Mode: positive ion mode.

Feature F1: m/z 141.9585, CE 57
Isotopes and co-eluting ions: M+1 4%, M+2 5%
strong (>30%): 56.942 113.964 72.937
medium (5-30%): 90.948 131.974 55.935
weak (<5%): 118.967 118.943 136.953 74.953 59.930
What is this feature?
Likely inorganic or metal-containing ion. Elutes at 300 s.

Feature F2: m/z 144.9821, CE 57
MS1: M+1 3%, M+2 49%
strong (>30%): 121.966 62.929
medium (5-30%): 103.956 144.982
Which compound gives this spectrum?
Likely inorganic or metal-containing ion. Elutes at 300 s.

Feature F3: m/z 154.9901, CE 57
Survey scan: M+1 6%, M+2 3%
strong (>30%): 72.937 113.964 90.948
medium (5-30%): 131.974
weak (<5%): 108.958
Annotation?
Likely inorganic or metal-containing ion. Elutes at 300 s.

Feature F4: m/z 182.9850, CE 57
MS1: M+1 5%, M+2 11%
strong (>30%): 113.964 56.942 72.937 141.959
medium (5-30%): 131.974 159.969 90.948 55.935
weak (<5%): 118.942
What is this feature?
Likely inorganic or metal-containing ion. Elutes at 300 s.

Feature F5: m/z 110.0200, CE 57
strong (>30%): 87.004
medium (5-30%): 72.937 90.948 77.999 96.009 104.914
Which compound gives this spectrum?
Reads as magnesium adduct ion (MgC2H4N3O+). A better scan would help confirm this. Elutes at 300 s.

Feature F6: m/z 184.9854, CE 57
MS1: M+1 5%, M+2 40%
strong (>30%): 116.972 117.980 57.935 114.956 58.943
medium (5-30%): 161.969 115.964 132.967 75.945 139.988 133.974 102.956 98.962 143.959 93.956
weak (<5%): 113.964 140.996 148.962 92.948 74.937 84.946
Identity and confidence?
Likely inorganic or metal-containing ion. Elutes at 300 s.

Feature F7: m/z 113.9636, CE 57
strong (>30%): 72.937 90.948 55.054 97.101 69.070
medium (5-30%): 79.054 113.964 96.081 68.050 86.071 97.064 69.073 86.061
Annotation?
Reads as iron adduct ion (FeC2H4NO+). A better scan would help confirm this. The spectrum may be mixed. Elutes at 301 s.

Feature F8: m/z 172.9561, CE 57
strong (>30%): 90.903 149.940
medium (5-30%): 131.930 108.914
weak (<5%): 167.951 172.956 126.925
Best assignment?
Likely inorganic or metal-containing ion. Elutes at 301 s.

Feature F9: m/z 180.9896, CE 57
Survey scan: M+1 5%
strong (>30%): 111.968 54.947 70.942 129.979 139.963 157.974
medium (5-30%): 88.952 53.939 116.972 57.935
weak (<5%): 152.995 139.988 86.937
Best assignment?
Likely inorganic or metal-containing ion. Elutes at 301 s.

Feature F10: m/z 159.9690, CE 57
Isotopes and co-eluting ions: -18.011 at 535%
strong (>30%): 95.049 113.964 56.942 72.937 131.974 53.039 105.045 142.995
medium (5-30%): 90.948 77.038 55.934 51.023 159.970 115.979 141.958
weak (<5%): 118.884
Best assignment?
Reads as iron adduct ion (FeC3H6NO3+). Elutes at 302 s.

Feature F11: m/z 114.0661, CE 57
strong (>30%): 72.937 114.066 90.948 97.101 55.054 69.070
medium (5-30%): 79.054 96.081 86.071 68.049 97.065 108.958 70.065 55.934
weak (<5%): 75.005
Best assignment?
Ion formula probably C4H8N3O+. The spectrum may be mixed. Elutes at 302 s.

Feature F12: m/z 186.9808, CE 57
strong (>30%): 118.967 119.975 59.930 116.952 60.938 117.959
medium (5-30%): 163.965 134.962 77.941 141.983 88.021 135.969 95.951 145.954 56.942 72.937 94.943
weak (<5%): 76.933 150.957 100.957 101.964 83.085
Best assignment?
Likely inorganic or metal-containing ion. Elutes at 302 s.

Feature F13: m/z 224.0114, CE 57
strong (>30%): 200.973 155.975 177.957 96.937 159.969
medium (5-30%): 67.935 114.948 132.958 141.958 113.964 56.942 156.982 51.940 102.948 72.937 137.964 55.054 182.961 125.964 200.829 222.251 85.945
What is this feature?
Likely inorganic or metal-containing ion. The spectrum may be mixed. Elutes at 302 s.

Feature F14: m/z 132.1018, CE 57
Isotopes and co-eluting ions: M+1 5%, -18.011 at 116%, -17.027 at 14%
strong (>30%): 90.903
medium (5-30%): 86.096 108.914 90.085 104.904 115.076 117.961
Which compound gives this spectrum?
Losses from the precursor: CH2O2 to 86.096. Main product ions: 115.076 C6H11O2+, 86.096 C5H12N+. Likely formula C6H13NO2 ([M+H]+, ion C6H14NO2+). Much of the strong signal is not assigned to this ion. Elutes at 302 s.

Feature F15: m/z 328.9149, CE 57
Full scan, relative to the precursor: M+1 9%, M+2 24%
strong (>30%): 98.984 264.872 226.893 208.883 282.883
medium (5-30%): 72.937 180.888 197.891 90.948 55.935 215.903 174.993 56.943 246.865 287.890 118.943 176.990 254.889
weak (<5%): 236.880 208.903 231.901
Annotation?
Likely inorganic or metal-containing ion. Elutes at 303 s.

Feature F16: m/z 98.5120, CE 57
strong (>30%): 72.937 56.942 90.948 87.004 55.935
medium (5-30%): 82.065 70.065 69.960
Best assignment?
Unassigned. Elutes at 303 s.

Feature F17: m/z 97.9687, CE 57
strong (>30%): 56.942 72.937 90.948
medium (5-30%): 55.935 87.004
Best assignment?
Likely inorganic or metal-containing ion. Elutes at 303 s.

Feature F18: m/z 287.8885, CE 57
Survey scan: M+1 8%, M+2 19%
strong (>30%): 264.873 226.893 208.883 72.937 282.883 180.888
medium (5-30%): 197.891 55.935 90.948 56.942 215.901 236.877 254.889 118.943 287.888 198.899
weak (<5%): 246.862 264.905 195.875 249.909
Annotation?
Likely inorganic or metal-containing ion. Elutes at 303 s.

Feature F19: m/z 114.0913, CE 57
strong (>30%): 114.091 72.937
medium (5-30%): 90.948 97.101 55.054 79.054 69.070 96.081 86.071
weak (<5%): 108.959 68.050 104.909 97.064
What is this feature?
Losses from the precursor: H2O + NH3 to 79.054. Main product ions: 97.064 C6H9O+, 96.081 C6H10N+, 79.054 C6H7+, 69.070 C5H9+, 68.050 C4H6N+, 55.054 C4H7+. The ion is C6H12NO+. The spectrum may be mixed. Elutes at 303 s.

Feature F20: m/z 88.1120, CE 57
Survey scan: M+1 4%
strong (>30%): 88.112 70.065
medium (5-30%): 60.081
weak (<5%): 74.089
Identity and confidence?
Losses from the precursor: C2H4 to 60.081. The ion is C5H14N+. A better scan would help confirm this. Elutes at 303 s.

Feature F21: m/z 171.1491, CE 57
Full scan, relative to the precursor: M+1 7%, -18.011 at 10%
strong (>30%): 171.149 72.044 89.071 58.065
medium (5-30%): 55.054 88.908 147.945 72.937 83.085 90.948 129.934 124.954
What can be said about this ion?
Fragment formulas: 89.071 C3H9N2O+, 72.044 C3H6NO+, 58.065 C3H8N+. [M+H]+ of C9H18N2O; best candidate, uncertain: 3-Cyclohexyl-1,1-dimethylurea, CN(C)C(=O)NC1CCCCC1. Elutes at 304 s.
Structure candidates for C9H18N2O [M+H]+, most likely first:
- 3-Cyclohexyl-1,1-dimethylurea, CN(C)C(=O)NC1CCCCC1 (69%)
- not listed (31%)

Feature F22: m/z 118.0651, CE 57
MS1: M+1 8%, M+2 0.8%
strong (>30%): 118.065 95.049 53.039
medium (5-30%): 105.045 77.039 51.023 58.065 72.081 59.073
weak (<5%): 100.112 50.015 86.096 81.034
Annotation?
Peaks explained: 77.039 C6H5+, 53.039 C4H5+. The ion is C8H8N+. Elutes at 304 s.

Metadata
Mass spectrometer: Thermo Q Exactive HF hybrid Orbitrap
Sample metadata: run type: blank
Dataset: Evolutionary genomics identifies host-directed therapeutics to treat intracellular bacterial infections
